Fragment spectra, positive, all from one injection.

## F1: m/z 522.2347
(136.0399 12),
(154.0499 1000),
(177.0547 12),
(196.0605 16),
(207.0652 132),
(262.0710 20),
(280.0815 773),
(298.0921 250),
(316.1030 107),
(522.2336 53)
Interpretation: The ion is C26H36NO10+. A better scan would help confirm this. (p = 0.91). RT 4.0 min.

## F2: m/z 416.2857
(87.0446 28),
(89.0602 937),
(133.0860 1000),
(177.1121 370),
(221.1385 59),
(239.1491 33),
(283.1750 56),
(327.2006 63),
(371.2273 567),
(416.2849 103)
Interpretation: Losses from the precursor: C2H7N to 371.2273. Fragments: 371.2273 C16H35O9+, 327.2006 C14H31O8+, 221.1385 C10H21O5+, 177.1121 C8H17O4+, 133.0860 C6H13O3+, 89.0602 C4H9O2+. Ion C18H42NO9+, likely [M+NH4]+ of C18H38O9; structure open. Class: Organooxygen compounds. (p = 0.84). RT 3.7 min.
Structure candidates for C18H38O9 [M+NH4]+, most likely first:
3,6,9,12,15,18,21,24-octaoxahexacosan-1-ol, CCOCCOCCOCCOCCOCCOCCOCCOCCO: 41%
something else: 59%

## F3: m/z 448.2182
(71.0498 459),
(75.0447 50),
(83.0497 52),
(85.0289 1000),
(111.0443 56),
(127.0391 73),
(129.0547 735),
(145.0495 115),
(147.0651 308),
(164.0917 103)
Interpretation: Fragment formulas: 129.0547 C6H9O3+, 85.0289 C4H5O2+, 71.0498 C4H7O+. Tentatively CC1OC(OC2C(O)C(CO)OC(OCCc3ccccc3)C2O)C(O)C(O)C1O or a related isomer (C20H30O10, [M+NH4]+). Class: Organooxygen compounds. (p = 0.52). RT 4.2 min.
Structure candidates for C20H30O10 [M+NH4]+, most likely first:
2-Phenylethyl D-rutinoside, CC1OC(OCC2OC(OCCc3ccccc3)C(O)C(O)C2O)C(O)C(O)C1O: 30%
CC1OC(OC2C(O)C(CO)OC(OCCc3ccccc3)C2O)C(O)C(O)C1O: 5%
CC1OC(OC2C(OCCc3ccccc3)OC(CO)C(O)C2O)C(O)C(O)C1O: 4%
something else: 61%

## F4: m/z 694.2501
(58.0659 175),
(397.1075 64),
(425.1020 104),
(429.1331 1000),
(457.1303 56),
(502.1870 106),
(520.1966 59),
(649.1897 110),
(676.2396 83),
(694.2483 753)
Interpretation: Formula candidates: C36H40NO13+ 0.78. The first would be C36H39NO13 as [M+H]+. Assuming C36H40NO13+: fragment formulas: 676.2396 C36H38NO12+, 649.1897 C34H33O13+, 502.1870 C29H28NO7+, 429.1331 C26H21O6+, 425.1020 C26H17O6+, 58.0659 C3H8N+. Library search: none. RT 3.8 min.

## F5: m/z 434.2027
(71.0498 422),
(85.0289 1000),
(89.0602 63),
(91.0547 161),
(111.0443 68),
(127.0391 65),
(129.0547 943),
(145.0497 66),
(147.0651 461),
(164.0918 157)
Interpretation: Main product ions: 129.0547 C6H9O3+, 85.0289 C4H5O2+. Tentatively CC1OC(OC2C(OCc3ccccc3)OC(CO)C(O)C2O)C(O)C(O)C1O or a related isomer (C19H28O10, [M+NH4]+). Class: Organooxygen compounds. (p = 0.52). RT 3.9 min.
Structure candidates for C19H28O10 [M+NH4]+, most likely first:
hydrangeifolin I, CC1OC(OCC2OC(OCc3ccccc3)C(O)C(O)C2O)C(O)C(O)C1O: 15%
CC1OC(OC2C(OCc3ccccc3)OC(CO)C(O)C2O)C(O)C(O)C1O: 12%
something else: 73%

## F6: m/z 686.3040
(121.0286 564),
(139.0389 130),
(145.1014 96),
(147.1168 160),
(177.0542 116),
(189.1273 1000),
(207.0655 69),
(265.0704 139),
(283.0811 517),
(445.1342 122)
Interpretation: Ion formula probably C32H48NO15+. A better scan would help confirm this. (p = 0.63). RT 4.2 min.
Structure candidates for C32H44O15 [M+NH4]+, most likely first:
COc1cc(C2Oc3c(OC)cc(CCCO)cc3C2COC2OC(COC3OC(C)C(O)C(O)C3O)C(O)C(O)C2O)ccc1O: 6%
COc1cc(C2Oc3c(OC)cc(CCCOC4OC(CO)C(O)C(O)C4O)cc3C2COC2OC(C)C(O)C(O)C2O)ccc1O: 3%
COc1cc(C2Oc3c(OC)cc(CCCO)cc3C2COC2OC(CO)C(O)C(O)C2O)ccc1OC1OC(C)C(O)C(O)C1O (in silico): 3%
something else: 88%

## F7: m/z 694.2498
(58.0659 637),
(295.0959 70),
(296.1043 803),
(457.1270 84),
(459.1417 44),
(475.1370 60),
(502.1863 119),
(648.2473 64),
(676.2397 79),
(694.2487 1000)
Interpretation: Formula candidates: C29H45NO16P+ 0.85. The first would be C29H44NO16P as [M+H]+. Assuming C29H45NO16P+: main product ions: 676.2397 C29H43NO15P+, 502.1863 C22H33NO10P+, 475.1370 C20H28O11P+, 457.1270 C20H26O10P+, 296.1043 C14H19NO4P+, 58.0659 C3H8N+. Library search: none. RT 4.2 min.

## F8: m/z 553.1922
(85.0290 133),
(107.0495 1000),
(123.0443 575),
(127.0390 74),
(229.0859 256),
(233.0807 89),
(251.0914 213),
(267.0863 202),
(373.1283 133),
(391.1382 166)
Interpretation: Losses from the precursor: C6H10O5 to 391.1382, C6H12O6 to 373.1283, C12H20O10 to 229.0859. Ion C26H33O13+, likely [M+H]+ of C26H32O13; structure open. (p = 0.72). RT 4.0 min.

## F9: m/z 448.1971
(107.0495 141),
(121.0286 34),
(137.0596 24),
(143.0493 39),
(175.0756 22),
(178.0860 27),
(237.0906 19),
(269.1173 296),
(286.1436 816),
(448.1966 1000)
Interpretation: Losses from the precursor: C6H10O5 to 286.1436. Tentatively COc1cc2c(cc1O)C(Cc1ccc(OC3OC(CO)C(O)C(O)C3O)cc1)NCC2 or a related isomer (C23H29NO8, [M+H]+). Class: Isoquinolines and derivatives. (p = 0.52). RT 3.7 min.
Structure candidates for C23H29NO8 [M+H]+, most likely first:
COc1cc2c(cc1O)C(Cc1ccc(OC3OC(CO)C(O)C(O)C3O)cc1)NCC2: 10%
something else: 90%

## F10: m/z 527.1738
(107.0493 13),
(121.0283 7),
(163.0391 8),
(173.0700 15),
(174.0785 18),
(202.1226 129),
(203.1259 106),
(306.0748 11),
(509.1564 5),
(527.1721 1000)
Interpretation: Ion formula probably C22H32NaO13+. A better scan would help confirm this. RT 4.0 min.

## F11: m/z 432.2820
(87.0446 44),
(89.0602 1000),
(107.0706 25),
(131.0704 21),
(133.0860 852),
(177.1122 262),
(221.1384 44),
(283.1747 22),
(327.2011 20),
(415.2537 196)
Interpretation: Likely Nonaethylene glycol, OCCOCCOCCOCCOCCOCCOCCOCCOCCO (C18H38O10, [M+NH4]+). Class: Organooxygen compounds. (p = 0.88). RT 3.9 min.
Structure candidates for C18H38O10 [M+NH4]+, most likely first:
Nonaethylene glycol, OCCOCCOCCOCCOCCOCCOCCOCCOCCO: 88%
something else: 12%

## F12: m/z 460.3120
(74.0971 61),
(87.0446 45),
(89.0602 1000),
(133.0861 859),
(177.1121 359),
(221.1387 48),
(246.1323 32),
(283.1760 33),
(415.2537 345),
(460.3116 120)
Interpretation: Losses from the precursor: C2H7N to 415.2537. [M+NH4]+ of C20H42O10; best candidate, uncertain: PEG-10EO, CCOCCOCCOCCOCCOCCOCCOCCOCCOCCO. Class: Organooxygen compounds. (p = 0.54). RT 3.9 min.
Structure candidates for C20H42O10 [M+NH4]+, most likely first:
PEG-10EO, CCOCCOCCOCCOCCOCCOCCOCCOCCOCCO: 54%
something else: 46%

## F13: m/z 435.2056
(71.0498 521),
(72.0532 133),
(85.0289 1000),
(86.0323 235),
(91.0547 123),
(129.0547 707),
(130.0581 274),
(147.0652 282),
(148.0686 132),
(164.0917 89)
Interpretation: Tentatively CC1OC(OC2C(OCc3ccccc3)OC(CO)C(O)C2O)C(O)C(O)C1O or a related isomer (C19H28O10, [M+NH4]+). Class: Organooxygen compounds. The selected precursor is its M+1 isotope peak. (p = 0.51). RT 3.9 min.

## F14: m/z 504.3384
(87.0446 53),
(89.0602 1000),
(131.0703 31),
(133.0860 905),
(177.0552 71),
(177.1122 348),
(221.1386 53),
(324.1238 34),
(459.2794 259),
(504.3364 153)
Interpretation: Losses from the precursor: C2H7N to 459.2794. Main product ions: 133.0860 C6H13O3+, 89.0602 C4H9O2+. [M+NH4]+ of C22H46O11; best candidate, uncertain: CCOCCOCCOCCOCCOCCOCCOCCOCCOCCOCCO. Class: Organooxygen compounds. (p = 0.64). RT 4.0 min.
Structure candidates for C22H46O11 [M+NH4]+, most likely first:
CCOCCOCCOCCOCCOCCOCCOCCOCCOCCOCCO: 64%
OCCOCCOCCOCCOCCCCOCCOCCOCCOCCOCCO: 3%
something else: 33%

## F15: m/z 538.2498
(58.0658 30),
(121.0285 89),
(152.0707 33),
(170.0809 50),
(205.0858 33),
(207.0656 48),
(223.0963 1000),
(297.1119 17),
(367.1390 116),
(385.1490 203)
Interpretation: Ion formula probably C23H40NO13+. (p = 0.51). RT 3.8 min.

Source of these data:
Organism or sample type: Nandina domestica
Mass spectrometer: Orbitrap Fusion
This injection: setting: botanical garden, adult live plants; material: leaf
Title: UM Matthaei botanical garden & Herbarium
